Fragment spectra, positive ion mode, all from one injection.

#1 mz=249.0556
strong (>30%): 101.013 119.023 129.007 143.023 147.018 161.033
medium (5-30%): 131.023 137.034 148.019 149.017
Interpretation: Candidate ion formulas, none certain: C8H13N2O5S+, score 0.29. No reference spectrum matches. Retention 0.3 min.

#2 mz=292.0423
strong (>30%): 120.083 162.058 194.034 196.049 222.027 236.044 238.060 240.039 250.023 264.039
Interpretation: Likely metal adduct ion. (p = 0.63). Retention 0.8 min.

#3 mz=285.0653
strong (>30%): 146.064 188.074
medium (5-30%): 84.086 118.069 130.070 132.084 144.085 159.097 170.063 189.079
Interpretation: Tentative composition C11H14N2O5P+. Much of the strong signal is not assigned to this ion. Retention 1.2 min.

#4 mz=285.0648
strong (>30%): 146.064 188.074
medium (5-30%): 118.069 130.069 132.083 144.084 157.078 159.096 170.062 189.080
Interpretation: Tentative composition C11H14N2O5P+. Much of the strong signal is not assigned to this ion. Retention 1.2 min.

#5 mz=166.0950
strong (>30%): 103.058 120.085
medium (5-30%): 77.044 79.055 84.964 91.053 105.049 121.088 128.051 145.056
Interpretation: No formula scored well. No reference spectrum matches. Retention 1.2 min.

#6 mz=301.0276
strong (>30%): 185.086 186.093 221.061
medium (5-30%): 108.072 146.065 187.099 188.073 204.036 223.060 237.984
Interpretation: Mass differences fit HPO3 to 221.061. No formula scored well. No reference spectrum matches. Retention 1.4 min.

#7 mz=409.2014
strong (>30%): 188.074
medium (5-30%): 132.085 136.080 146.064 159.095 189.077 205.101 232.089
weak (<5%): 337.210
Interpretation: Candidate ion formulas, none certain: C17H33N2O7S+, score 0.12. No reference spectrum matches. Retention 1.9 min.

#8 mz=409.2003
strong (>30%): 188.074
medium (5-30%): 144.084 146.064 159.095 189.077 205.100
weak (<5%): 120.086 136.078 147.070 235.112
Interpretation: Candidate ion formulas, none certain: C17H33N2O7S+, score 0.10. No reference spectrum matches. Retention 2.0 min.

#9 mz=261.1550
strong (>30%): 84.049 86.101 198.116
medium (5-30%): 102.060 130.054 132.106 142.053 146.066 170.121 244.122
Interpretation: Tentative composition C10H21N4O4+. This spectrum alone may not be enough to confirm it. Much of the strong signal is not assigned to this ion. Retention 2.2 min.

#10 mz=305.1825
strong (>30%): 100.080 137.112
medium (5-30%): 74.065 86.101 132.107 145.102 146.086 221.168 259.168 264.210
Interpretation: No formula scored well. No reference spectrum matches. Retention 2.5 min.

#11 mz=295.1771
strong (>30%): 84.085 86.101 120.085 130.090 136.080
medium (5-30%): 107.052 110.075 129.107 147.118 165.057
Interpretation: No formula scored well. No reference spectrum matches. Retention 2.5 min.

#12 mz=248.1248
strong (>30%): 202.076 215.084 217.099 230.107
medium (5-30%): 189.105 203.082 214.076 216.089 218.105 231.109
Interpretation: Likely metal adduct ion. (p = 0.51). Retention 2.6 min.

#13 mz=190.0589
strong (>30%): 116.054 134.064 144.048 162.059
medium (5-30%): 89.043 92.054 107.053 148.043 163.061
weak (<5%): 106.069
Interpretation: Likely aluminium adduct ion: AlC10H11O2+. (p = 0.58). Retention 2.7 min.

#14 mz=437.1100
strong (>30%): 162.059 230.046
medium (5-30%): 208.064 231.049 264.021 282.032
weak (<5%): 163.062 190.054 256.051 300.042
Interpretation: No formula scored well. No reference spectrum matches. Retention 2.7 min.

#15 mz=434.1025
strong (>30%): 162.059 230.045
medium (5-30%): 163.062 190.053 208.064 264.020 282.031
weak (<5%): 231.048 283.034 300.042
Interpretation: Candidate ion formulas, none certain: C19H20N3O7S+, score 0.24. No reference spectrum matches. Retention 2.8 min.

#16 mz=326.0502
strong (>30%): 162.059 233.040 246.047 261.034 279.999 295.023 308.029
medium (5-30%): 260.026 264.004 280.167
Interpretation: Candidate ion formulas, none certain: C17H10ClFN3O+, score 0.51. Top candidate: [M+H]+ of C17H9ClFN3O. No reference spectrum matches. Retention 2.8 min.

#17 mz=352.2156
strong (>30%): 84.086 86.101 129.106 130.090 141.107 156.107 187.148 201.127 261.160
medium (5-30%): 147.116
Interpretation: No formula scored well. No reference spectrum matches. Retention 2.9 min.

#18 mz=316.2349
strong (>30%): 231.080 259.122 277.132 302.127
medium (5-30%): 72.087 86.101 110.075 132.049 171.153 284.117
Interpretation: No formula scored well. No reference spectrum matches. Retention 2.9 min.

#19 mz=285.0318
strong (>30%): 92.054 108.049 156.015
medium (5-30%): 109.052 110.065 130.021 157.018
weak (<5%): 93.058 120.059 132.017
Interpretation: Candidate ion formulas, none certain: C7H14N2O6PS+, score 0.14. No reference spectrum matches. Retention 3.5 min.

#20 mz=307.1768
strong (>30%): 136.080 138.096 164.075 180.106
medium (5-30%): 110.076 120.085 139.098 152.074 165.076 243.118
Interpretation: No formula scored well. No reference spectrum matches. Retention 3.6 min.

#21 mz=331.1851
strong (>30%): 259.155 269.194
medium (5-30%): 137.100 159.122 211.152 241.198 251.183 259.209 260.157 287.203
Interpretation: Candidate ion formulas, none certain: C19H27N2OS+, score 0.27. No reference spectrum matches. Retention 3.8 min.

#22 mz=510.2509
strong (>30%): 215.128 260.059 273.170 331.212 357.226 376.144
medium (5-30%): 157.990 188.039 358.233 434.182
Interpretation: Candidate ion formulas, none certain: C26H40NO7S+, score 0.22. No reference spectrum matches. Retention 3.9 min.

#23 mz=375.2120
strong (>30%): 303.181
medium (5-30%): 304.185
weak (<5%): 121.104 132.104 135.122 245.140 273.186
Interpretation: Candidate ion formulas, none certain: C21H31N2O2S+, score 0.10. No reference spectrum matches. Retention 3.9 min.

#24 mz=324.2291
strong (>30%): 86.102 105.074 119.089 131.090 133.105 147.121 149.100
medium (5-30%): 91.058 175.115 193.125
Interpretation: No formula scored well. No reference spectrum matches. Retention 3.9 min.

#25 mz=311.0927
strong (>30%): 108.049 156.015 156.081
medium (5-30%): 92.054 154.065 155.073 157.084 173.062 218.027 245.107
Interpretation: No formula scored well. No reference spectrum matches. Retention 4.2 min.

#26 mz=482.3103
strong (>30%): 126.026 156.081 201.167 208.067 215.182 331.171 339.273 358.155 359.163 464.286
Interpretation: No formula scored well. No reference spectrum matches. Retention 4.6 min.

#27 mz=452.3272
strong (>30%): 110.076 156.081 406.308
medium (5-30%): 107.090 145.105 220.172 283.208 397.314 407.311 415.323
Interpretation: No formula scored well. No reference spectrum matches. Retention 4.6 min.

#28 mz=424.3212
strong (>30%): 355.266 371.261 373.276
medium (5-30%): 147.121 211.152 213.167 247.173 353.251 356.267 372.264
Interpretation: Candidate ion formulas, none certain: C28H42NO2+, score 0.36. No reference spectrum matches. Retention 5.4 min.

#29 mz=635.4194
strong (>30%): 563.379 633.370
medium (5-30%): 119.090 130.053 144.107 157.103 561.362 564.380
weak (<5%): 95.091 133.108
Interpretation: Tentative composition C36H59O9+. Retention 5.9 min.

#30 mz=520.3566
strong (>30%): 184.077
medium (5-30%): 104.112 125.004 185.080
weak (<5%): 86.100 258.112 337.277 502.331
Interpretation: Candidate ion formulas, none certain: C29H50N3O3S+, score 0.15. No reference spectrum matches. Retention 6.4 min.

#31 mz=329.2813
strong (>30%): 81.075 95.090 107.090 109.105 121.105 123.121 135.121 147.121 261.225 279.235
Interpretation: No formula scored well. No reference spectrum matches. Retention 6.6 min.

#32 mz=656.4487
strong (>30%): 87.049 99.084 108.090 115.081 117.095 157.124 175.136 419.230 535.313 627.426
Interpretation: No formula scored well. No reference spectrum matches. Retention 8.0 min.

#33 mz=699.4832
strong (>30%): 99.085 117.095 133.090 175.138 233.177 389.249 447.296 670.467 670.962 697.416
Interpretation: No formula scored well. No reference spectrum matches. Retention 8.6 min.

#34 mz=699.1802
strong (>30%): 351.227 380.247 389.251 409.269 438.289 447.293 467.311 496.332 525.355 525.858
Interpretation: No formula scored well. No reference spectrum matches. Retention 11.5 min.

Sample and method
Organism or sample type: Mus musculus
MS platform: impact
Preparation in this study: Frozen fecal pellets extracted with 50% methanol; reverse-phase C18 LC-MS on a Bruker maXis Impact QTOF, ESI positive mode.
Health: Chagas disease (infected)
Time: day 24 post-infection
Extract: 50% methanol
Material: feces
Treatment: Trypanosoma cruzi infection (CL+Luc)
Method: LC-MS C18 positive ESI, maXis Impact
Infection phase: post
Latitude and longitude as deposited: 32.84 N, 117.26 W
Keywords: Chagas, fecal, Trypanosoma cruzi
